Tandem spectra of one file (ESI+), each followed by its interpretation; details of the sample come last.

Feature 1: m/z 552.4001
strong (>30%): 184.0738 [C12H10NO+]
medium (5-30%): 104.1086 124.9987 [C2H6O4P+] 185.0796 258.1100 552.4048 [C28H59NO7P+ precursor]
weak (<5%): 81.0583 104.0892 136.0417 201.1823 214.1750 279.2196 535.4280
-> Ion C28H59NO7P+, likely [M+H]+ of C28H58NO7P; structure open. Class: Glycerophospholipids. Estimated probability 0.96. Eluted at 490 s.

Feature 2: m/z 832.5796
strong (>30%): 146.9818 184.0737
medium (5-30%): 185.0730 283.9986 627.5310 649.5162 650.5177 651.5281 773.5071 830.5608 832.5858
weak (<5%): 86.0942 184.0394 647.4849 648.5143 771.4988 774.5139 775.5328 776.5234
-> Best ion formula, uncertain: C46H84NNaO8P+. Eluted at 530 s.

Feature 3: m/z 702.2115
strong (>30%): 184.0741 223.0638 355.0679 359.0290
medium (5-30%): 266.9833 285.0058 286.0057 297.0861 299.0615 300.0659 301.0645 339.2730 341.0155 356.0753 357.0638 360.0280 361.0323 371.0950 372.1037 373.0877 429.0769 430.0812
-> Reads as siloxane background ion. Estimated probability 0.95. Eluted at 584 s.

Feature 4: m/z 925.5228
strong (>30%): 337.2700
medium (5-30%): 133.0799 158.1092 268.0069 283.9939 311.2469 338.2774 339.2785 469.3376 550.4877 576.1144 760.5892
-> Best ion formula, uncertain: C45H83O15P2+. A better scan would help confirm this. Much of the strong signal is not assigned to this ion. Eluted at 515 s.

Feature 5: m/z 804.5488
strong (>30%): 184.0725 [C5H15NO4P+]
medium (5-30%): 86.0965 [C5H12N+] 146.9820 475.2819 476.2884 [C27H43NO4P+] 621.4795 621.5161 623.5173 [C45H67O+] 747.4932 [C43H72O8P+] 804.5448 [C46H79NO8P+ precursor]
weak (<5%): 199.0259 384.0981 475.2357 601.5333 745.4796 [C43H70O8P+]
-> Ion C46H79NO8P+, likely [M+H]+ of C46H78NO8P; structure open. Class: Glycerophospholipids. Estimated probability 0.89. Eluted at 489 s.

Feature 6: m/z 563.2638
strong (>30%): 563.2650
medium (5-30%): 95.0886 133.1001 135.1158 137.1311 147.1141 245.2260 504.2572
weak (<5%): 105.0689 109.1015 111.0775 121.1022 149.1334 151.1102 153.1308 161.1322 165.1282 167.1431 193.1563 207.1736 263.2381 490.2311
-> By mass alone: 167.1431 C11H19O+, 161.1322 C12H17+, 137.1311 C10H17+, 135.1158 C10H15+, 133.1001 C10H13+, 109.1015 C8H13+, 105.0689 C8H9+. Eluted at 495 s.

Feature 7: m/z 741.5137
strong (>30%): 184.0728 [C5H15NO4P+]
medium (5-30%): 86.0951 [C5H12N+] 116.0692 [C5H10NO2+] 120.0804 [C8H10N+] 147.1004 [C7H15O3+] 233.1639 [C14H21N2O+] 263.1343 264.1418 379.2799 380.2773 [C22H38NO4+] 381.2828 461.3691 604.5281 [C38H70NO4+]
weak (<5%): 109.1002 [C8H13+] 185.0719 234.1778 261.1531 308.2898 348.2840 366.2954 429.3522 462.3688 [C25H53NO4P+]
-> Best ion formula, uncertain: C40H74N2O8P+. A better scan would help confirm this. Estimated probability 0.73. Eluted at 503 s.

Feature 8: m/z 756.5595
strong (>30%): 184.0730 [C5H15NO4P+]
medium (5-30%): 756.5618 [C41H79N3O7P+ precursor]
-> Tentatively the lipid SM 36:5;O3 (C41H75N2O7P, [M+NH4]+). A better scan would help confirm this. Estimated probability 0.54. Eluted at 591 s.

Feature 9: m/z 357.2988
strong (>30%): 93.0693 [C7H9+] 95.0847 [C7H11+] 107.0863 109.1006 [C8H13+] 121.1029 135.1163 [C10H15+] 149.1326 [C11H17+]
medium (5-30%): 79.0531 [C6H7+] 81.0707 91.0543 [C7H7+] 97.0670 97.1023 98.0705 98.1050 108.0877 122.1050 123.1173 136.1227 139.1124 177.1602 247.2429 265.2576
-> Composition C21H41O4+; not identified further. Estimated probability 1.00. Eluted at 499 s.

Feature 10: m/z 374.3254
strong (>30%): 93.0698 [C7H9+] 95.0852 [C7H11+] 107.0852 [C8H11+] 109.1006 [C8H13+] 121.1001 [C9H13+] 135.1165 [C10H15+] 265.2501 [C18H33O+]
medium (5-30%): 79.0517 83.0871 97.0668 97.1015 [C7H13+] 105.0717 111.0834 111.1175 122.1027 123.1176 136.1204 149.1311 [C11H17+] 191.1816 205.1919 247.2426 339.2907
-> Likely the lipid MG 18:1 (C21H40O4, [M+NH4]+). Estimated probability 0.81. Eluted at 498 s.

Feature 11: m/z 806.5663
strong (>30%): 184.0727 [C5H15NO4P+]
medium (5-30%): 146.9817 299.1375
weak (<5%): 125.0053 164.0066 185.0785 228.9933 283.9901 285.1252 299.0734 300.1436 335.1667 447.2579 591.2778 603.5456 723.4539 745.4857
-> [M+H]+ of PC 38:6, C46H80NO8P. A better scan would help confirm this. Estimated probability 0.92. Eluted at 604 s.

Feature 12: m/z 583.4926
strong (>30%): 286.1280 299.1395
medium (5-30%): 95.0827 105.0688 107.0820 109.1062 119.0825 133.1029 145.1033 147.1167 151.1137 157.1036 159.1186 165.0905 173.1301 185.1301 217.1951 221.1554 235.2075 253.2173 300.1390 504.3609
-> Best ion formula, uncertain: C35H67O6+. Another ion of the same compound would help confirm this. Much of the strong signal is not assigned to this ion. Eluted at 563 s.

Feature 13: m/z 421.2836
strong (>30%): 251.0808 [C15H11N2O2+]
medium (5-30%): 239.0857 252.0842 321.1577 [C20H21N2O2+] 350.1981
weak (<5%): 223.0856 238.0708 253.0929 265.0905 308.1535 309.1602 351.2046 [C22H27N2O2+]
-> Ion C27H37N2O2+, likely [M+H]+ of C27H36N2O2; structure open. A better scan would help confirm this. Estimated probability 0.72. Eluted at 597 s.
Ranked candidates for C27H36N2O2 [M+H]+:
- 1-(2-ethylhexylamino)-4-(pentylamino)anthracene-9,10-dione, CCCCCNc1ccc(NCC(CC)CCCC)c2c1C(=O)c1ccccc1C2=O: 9%
- CCCCCCCCNc1ccc(NCCCCC)c2c1C(=O)c1ccccc1C2=O (in silico): 7%
- none of these: 84%

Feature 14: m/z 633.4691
strong (>30%): 337.2344
medium (5-30%): 319.2240 338.2385 339.2487 [C18H36NaO4+]
weak (<5%): 320.2294
-> Best ion formula, uncertain: C36H66NaO7+. A better scan would help confirm this. Estimated probability 0.69. Eluted at 478 s.

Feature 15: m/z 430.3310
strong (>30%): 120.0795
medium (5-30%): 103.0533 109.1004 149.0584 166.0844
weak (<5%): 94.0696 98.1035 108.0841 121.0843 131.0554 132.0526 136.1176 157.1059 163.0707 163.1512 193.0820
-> By mass alone: 120.0795 C8H10N+, 109.1004 C8H13+, 103.0533 C8H7+. Often a marker: 120.0795 (phenylalanine immonium); isomers are possible. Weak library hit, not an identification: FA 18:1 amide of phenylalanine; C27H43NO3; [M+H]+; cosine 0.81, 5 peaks. Eluted at 522 s.

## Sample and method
Sample origin: Mus musculus
Instrument: maXis
Study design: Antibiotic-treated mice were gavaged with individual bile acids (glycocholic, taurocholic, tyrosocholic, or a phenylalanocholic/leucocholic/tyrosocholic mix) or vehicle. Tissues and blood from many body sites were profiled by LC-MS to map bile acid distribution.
Preparation in this study: Frozen tissue extracted with methanol-water (7:3), sulfadimethoxine internal standard; reverse phase C18 LC, ESI positive, maXis Impact HD QTOF.
Treatment: gavage of Tyrosocholic acid
Method: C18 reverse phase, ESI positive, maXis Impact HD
Extract: methanol-water (7:3)
Health: healthy
Background: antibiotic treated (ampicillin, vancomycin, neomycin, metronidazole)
Material: colon
Study: Antibiotic Mice All Tissue
Accession: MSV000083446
